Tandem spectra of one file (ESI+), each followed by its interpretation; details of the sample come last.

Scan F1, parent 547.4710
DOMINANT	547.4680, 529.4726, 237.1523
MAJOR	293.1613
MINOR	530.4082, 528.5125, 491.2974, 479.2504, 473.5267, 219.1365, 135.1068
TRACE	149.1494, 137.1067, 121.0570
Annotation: Tentative composition C35H63O4+. A better scan would help confirm this. Much of the strong signal is not assigned to this ion. Elutes at 1051 s.

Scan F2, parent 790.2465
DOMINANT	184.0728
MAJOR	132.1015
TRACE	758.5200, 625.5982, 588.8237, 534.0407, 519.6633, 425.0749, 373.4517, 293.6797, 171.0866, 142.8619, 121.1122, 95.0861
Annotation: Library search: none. No confident formula. Low-mass fragments fit 171.0866 C6H11N4O2+, 132.1015 C6H14NO2+. Elutes at 1053 s.

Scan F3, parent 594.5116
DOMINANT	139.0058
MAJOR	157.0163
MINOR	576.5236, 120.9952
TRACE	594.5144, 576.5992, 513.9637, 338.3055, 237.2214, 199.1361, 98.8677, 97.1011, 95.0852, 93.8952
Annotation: Likely inorganic or metal-containing ion. A better scan would help confirm this. Estimated probability 0.78. Elutes at 1058 s.

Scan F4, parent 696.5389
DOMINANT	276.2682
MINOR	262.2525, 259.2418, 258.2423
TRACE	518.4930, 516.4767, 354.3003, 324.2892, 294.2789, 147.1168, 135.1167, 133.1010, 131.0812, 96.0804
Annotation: A weak lead: HexCer 34:3;O2, C40H73NO8, [M+H]+. Estimated probability 0.59. Elutes at 1049 s.
Annotated peaks: 518.4930 = C34H64NO2+; 516.4767 = C34H62NO2+; 354.3003 = C21H40NO3+; 324.2892 = C20H38NO2+; 294.2789 = C19H36NO+; 276.2682 = C19H34N+; 262.2525 = C18H32N+; 259.2418 = C19H31+; 258.2423 = C15H32NO2+

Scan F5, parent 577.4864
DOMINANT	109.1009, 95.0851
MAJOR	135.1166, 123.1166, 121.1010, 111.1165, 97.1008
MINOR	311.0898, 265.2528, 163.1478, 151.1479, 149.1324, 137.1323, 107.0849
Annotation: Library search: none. No confident formula. Low-mass fragments fit 163.1478 C12H19+, 151.1479 C11H19+, 149.1324 C11H17+, 137.1323 C10H17+, 135.1166 C10H15+, 123.1166 C9H15+, 121.1010 C9H13+, 111.1165 C8H15+, 109.1009 C8H13+, 107.0849 C8H11+, 97.1008 C7H13+, 95.0851 C7H11+. Elutes at 1055 s.

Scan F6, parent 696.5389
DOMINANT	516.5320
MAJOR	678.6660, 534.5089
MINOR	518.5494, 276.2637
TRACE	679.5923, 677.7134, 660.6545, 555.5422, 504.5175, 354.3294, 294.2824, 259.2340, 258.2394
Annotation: Likely inorganic or metal-containing ion. Estimated probability 0.80. Elutes at 1049 s.

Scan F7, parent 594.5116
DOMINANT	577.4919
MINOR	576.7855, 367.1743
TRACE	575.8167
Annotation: Likely inorganic or metal-containing ion. A better scan would help confirm this. Estimated probability 0.78. Elutes at 1058 s.

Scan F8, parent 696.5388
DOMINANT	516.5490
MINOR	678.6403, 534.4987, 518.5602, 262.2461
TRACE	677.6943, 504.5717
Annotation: Probably HexCer 34:2;O3, C40H75NO9, as [M+H-H2O]+. Estimated probability 0.72. Elutes at 1059 s.
Annotated peaks: 516.5490 = C36H70N+

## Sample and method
Source given for the study: soil microbial community
Acquired on: LTQ Orbitrap Velos Pro
Preparation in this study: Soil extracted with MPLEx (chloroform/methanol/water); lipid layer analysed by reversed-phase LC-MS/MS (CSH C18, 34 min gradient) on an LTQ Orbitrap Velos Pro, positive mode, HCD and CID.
Sample metadata: time: 30 min after wet-up; material: arid grassland soil; method: LC-MS/MS positive mode, reversed-phase lipidomics; treatment: rewetting with water to 19% gravimetric water
Study: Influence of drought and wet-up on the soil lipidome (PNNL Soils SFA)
Keywords: soil lipidomics, drought, wet-up
Repository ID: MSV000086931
